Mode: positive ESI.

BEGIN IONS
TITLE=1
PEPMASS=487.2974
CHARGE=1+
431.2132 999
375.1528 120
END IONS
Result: The ion is C29H44O4P+. A better scan would help confirm this. Some main peaks are unassigned, so the spectrum may be mixed. It comes off at 14.1 min.

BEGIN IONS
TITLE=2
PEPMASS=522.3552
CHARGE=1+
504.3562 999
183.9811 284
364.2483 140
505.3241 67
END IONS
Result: The ion is C26H53NO7P+. A better scan would help confirm this. Some main peaks are unassigned, so the spectrum may be mixed. It comes off at 19.4 min.

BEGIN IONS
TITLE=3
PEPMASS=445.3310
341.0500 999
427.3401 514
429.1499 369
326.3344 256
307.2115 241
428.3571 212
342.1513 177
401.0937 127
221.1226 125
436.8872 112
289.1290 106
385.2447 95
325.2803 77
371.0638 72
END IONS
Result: Likely siloxane background ion. A better scan would help confirm this. Confidence 0.93. It comes off at 23.2 min.

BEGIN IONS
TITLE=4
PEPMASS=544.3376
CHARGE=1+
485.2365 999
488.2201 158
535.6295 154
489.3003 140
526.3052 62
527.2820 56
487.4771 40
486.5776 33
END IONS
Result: The ion is C26H52NNaO7P+. A better scan would help confirm this. Some main peaks are unassigned, so the spectrum may be mixed. It comes off at 18.5 min.

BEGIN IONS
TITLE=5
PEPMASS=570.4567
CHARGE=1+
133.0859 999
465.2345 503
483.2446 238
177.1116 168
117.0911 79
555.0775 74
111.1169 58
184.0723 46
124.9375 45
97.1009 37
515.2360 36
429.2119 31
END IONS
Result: Ion C29H64NO9+, likely [M+NH4]+ of C29H60O9; structure open. Confidence 0.84. It comes off at 19.2 min.
Annotated peaks: 177.1116 = C8H17O4+ | 133.0859 = C6H13O3+ | 117.0911 = C6H13O2+ | 111.1169 = C8H15+
Possible structures for C29H60O9 [M+NH4]+ (probability): 0.33 CCCCCCCCCCCCCOCCOCCOCCOCCOCCOCCOCCOCCO | 0.15 CCCCCCCCCCCC(C)OCCOCCOCCOCCOCCOCCOCCOCCO | 0.05 CC(C)CCCCCCCCCCOCCOCCOCCOCCOCCOCCOCCOCCO | 0.47 something else

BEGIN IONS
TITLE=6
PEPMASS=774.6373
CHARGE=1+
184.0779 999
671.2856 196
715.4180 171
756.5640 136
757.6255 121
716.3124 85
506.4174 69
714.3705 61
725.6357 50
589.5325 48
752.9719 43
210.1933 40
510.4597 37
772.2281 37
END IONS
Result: Best ion formula, uncertain: C44H89NO7P+. Some main peaks are unassigned, so the spectrum may be mixed. It comes off at 24.8 min.

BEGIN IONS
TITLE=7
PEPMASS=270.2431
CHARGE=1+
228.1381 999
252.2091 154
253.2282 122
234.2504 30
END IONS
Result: The ion is C16H32NO2+. Some main peaks are unassigned, so the spectrum may be mixed. It comes off at 24.7 min.

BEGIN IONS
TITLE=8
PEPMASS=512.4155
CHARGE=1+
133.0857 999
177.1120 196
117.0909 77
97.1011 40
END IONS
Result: Ion C26H58NO8+, likely [M+NH4]+ of C26H54O8; structure open. Confidence 0.72. It comes off at 17.1 min.
Annotated peaks: 177.1120 = C8H17O4+ | 133.0857 = C6H13O3+ | 117.0909 = C6H13O2+ | 97.1011 = C7H13+
Possible structures for C26H54O8 [M+NH4]+ (probability): 0.43 Dodecylheptaglycol, CCCCCCCCCCCCOCCOCCOCCOCCOCCOCCOCCO | 0.57 something else

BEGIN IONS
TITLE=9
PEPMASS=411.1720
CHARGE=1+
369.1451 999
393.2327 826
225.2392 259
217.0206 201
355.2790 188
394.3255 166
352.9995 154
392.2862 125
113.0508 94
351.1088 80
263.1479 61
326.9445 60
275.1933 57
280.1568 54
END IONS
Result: The ion is C24H28O4P+. A better scan would help confirm this. It comes off at 21.9 min.

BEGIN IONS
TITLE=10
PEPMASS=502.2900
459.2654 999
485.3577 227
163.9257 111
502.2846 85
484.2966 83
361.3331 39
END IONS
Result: The ion is C23H46NNaO7P+. A better scan would help confirm this. Some main peaks are unassigned, so the spectrum may be mixed. It comes off at 18.2 min.

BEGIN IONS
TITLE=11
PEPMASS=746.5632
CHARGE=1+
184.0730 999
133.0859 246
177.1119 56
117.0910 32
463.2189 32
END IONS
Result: By mass alone: 133.0859 C6H13O3+. Ranked ion formulas (unconfirmed): C41H82NO6P2+ (93% of fragment height). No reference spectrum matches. It comes off at 18.0 min.

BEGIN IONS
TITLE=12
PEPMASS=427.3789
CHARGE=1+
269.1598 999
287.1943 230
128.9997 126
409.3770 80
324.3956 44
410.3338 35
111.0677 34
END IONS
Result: The ion is C26H51O4+. A better scan would help confirm this. Some main peaks are unassigned, so the spectrum may be mixed. It comes off at 22.7 min.

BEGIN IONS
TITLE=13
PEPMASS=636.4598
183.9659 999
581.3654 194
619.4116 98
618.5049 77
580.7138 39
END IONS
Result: Best ion formula, uncertain: C33H67NO8P+. A better scan would help confirm this. It comes off at 23.3 min.

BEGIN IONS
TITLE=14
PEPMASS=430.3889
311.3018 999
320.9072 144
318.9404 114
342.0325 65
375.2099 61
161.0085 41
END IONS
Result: Best ion formula, uncertain: C25H52NO4+. A better scan would help confirm this. It comes off at 25.2 min.

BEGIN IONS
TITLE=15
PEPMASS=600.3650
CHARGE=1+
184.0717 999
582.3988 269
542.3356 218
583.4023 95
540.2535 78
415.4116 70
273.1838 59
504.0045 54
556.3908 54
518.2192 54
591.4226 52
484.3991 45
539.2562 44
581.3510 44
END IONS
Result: Best ion formula, uncertain: C31H55NO8P+. It comes off at 18.7 min.

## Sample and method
Species: Homo sapiens
Acquired on: LTQ Orbitrap Velos
Treatment: mock infection
Time: 7 h
Extract: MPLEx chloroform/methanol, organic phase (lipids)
Material: cultured lung cells, lipid extract
Method: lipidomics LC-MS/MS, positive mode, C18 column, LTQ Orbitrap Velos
Strain: Calu-3
Title: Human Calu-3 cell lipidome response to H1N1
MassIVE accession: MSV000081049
